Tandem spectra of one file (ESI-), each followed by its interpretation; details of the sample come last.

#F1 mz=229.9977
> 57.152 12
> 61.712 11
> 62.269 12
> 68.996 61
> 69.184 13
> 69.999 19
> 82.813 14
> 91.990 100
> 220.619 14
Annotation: Ion formula probably C4H3F6O4-. What was isolated is the M+1 isotope of that ion. Retention 485 s. Energy setting: 53.

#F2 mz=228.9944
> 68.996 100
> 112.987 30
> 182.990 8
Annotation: Peaks explained: 182.990 C3HF6O2-, 68.996 CF3-. Ion formula probably C4H3F6O4-. Retention 508 s. Energy setting: 53.

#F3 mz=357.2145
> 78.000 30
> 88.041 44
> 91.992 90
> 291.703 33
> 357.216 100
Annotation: Ion formula probably C16H29N4O5-. A better scan would help confirm this. Retention 515 s. Energy setting: 53.

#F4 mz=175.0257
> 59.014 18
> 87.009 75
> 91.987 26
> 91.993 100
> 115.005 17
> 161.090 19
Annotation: Possibly a dimer of the ion at 87.009. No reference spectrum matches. No formula scored well. Neutral losses: C2H4O2 to 115.005. Low-mass fragments fit 59.014 C2H3O2-. Retention 498 s. Energy setting: 53.

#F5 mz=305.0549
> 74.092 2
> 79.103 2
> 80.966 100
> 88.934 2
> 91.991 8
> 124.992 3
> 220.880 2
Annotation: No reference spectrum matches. Tentative formulas, best first: C8H17O10S- 0.24. Retention 482 s. Energy setting: 53.

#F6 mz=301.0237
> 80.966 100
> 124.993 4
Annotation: Likely formula C8H14O10S ([M-H]-, ion C8H13O10S-). Retention 482 s. Energy setting: 53.

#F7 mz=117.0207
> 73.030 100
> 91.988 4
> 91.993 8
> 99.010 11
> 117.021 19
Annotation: Ion formula probably C5HN4-. This ion alone may not settle the call. Retention 478 s. Energy setting: 53.

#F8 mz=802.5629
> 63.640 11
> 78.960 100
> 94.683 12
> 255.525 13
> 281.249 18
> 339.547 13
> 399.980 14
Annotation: Likely formula C42H80NO8P ([M+HCOO]-, ion C43H81NO10P-). Likely class: Glycerophospholipids. A better scan would help confirm this. Retention 505 s. Energy setting: 53.

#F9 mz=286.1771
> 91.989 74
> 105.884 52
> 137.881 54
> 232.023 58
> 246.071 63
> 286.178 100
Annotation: Ion formula C13H24N3O4-; adduct and structure open. A better scan would help confirm this. Some main peaks are unassigned, so the spectrum may be mixed. Retention 511 s. Energy setting: 53.

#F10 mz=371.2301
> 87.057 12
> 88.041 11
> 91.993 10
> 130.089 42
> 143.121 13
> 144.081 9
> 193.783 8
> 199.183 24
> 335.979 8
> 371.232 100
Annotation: Fragment formulas: 199.183 C11H23N2O-, 144.081 C10H10N-, 88.041 C3H6NO2-, 87.057 C3H7N2O-. Likely formula C17H32N4O5 ([M-H]-, ion C17H31N4O5-). Retention 514 s. Energy setting: 53.

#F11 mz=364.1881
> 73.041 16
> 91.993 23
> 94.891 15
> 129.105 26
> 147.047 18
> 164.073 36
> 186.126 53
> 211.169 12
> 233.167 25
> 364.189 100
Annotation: Fragment formulas: 233.167 C14H21N2O-, 164.073 C9H10NO2-. Likely formula C18H27N3O5 ([M-H]-, ion C18H26N3O5-). Likely class: Polypeptides. Retention 517 s. Energy setting: 53.
Ranked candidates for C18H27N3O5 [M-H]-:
- Ser-Leu-Phe, CC(C)CC(NC(=O)C(N)CO)C(=O)NC(Cc1ccccc1)C(=O)O: 0.17
- Ser-Ile-Phe, CCC(C)C(NC(=O)C(N)CO)C(=O)NC(Cc1ccccc1)C(=O)O: 0.08
- none of these: 0.75

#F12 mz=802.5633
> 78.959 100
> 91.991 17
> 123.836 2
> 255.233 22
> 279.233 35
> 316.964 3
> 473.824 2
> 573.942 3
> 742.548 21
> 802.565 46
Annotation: Likely formula C42H80NO8P ([M+HCOO]-, ion C43H81NO10P-). Likely class: Glycerophospholipids. Retention 495 s. Energy setting: 53.

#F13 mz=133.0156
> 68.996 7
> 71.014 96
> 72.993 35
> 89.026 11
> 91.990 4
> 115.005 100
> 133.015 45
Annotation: Ion formula probably C5HN4O-. A better scan would help confirm this. Retention 498 s. Energy setting: 53.

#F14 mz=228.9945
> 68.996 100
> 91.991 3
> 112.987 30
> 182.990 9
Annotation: Peaks explained: 182.990 C3HF6O2-, 68.996 CF3-. Ion formula probably C4H3F6O4-. Retention 485 s. Energy setting: 53.

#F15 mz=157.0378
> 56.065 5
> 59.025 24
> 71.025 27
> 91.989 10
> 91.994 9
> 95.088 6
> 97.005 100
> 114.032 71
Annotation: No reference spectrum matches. No formula scored well. Neutral losses: HNCO to 114.032. Low-mass fragments fit 71.025 C2H3N2O-. Retention 505 s. Energy setting: 53.

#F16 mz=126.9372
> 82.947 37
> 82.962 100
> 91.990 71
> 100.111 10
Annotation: Reads as inorganic or metal-containing ion. A better scan would help confirm this. The spectrum may be mixed. Retention 491 s. Energy setting: 53.

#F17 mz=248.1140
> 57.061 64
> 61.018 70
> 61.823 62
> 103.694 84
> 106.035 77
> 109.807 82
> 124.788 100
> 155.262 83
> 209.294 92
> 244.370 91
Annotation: Ion formula C10H18NO6-; adduct and structure open. A better scan would help confirm this. Some main peaks are unassigned, so the spectrum may be mixed. Retention 505 s. Energy setting: 53.

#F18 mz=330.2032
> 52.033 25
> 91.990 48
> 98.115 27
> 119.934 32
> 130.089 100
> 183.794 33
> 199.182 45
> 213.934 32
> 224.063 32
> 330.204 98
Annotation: Likely formula C15H29N3O5 ([M-H]-, ion C15H28N3O5-). A better scan would help confirm this. Retention 508 s. Energy setting: 53.

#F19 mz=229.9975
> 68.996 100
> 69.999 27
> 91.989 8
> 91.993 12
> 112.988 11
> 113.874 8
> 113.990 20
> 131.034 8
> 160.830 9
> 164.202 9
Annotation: Ion formula C4H3F6O4-; adduct and structure open. Likely class: Organooxygen compounds. What was isolated is the M+1 isotope of that ion. Retention 508 s. Energy setting: 53.

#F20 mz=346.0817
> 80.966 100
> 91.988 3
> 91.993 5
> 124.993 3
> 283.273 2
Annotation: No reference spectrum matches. No formula scored well. Retention 482 s. Energy setting: 53.

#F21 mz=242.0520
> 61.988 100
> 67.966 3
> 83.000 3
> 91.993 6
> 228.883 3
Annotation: Ion formula probably C6H12NO9-. A better scan would help confirm this. Retention 479 s. Energy setting: 53.

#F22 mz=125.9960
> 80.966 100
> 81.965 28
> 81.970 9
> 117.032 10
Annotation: Reads as inorganic or metal-containing ion. Retention 489 s. Energy setting: 53.

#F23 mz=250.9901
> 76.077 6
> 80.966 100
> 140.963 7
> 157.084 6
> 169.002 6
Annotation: Reads as inorganic or metal-containing ion. Retention 485 s. Energy setting: 53.

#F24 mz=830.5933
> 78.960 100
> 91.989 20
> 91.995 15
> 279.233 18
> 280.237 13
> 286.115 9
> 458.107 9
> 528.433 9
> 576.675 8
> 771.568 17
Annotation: Ion formula probably C45H85NO10P-. A better scan would help confirm this. Retention 495 s. Energy setting: 53.

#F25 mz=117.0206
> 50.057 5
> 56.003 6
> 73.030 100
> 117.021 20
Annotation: Ion formula C5HN4-; adduct and structure open. This ion alone may not settle the call. Retention 501 s. Energy setting: 53.

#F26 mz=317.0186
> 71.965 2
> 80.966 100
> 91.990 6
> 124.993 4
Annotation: Ion formula probably C8H13O11S-. A better scan would help confirm this. Retention 482 s. Energy setting: 53.

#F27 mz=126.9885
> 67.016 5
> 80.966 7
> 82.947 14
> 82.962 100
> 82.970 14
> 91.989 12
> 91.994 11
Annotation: Reads as inorganic or metal-containing ion. Retention 485 s. Energy setting: 53.

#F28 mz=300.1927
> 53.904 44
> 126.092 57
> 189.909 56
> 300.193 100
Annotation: Ion formula C14H26N3O4-; adduct and structure open. A better scan would help confirm this. Retention 492 s. Energy setting: 53.

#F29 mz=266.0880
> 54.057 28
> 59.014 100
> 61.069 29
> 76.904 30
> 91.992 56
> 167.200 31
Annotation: Ion formula probably C9H16NO8-. Some main peaks are unassigned, so the spectrum may be mixed. Retention 511 s. Energy setting: 53.

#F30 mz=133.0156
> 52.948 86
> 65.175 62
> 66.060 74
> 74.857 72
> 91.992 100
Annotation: Ion formula probably C5HN4O-. A better scan would help confirm this. Some main peaks are unassigned, so the spectrum may be mixed. Retention 496 s. Energy setting: 53.

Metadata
MS platform: Thermo Q Exactive Orbitrap
Sample: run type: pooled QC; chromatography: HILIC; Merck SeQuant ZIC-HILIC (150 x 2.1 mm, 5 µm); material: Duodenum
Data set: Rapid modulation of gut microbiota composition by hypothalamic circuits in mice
